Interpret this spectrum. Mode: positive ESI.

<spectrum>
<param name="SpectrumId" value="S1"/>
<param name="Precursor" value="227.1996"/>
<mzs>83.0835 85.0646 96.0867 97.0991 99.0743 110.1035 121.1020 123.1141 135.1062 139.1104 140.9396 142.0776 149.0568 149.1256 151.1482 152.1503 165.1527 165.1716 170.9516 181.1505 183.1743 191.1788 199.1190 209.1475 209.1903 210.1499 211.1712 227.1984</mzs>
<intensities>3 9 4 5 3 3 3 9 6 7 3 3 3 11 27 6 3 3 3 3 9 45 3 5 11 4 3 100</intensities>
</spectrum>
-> Likely formula C14H26O2 ([M+H]+, ion C14H27O2+). RT 7.0 min.

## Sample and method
Organism listed for the study: Sediment community
Acquired on: maXis
Material: sediment extract
Method: maXis
Dataset: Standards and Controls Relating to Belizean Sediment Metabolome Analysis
Keywords: Sediment metabolome
Accession: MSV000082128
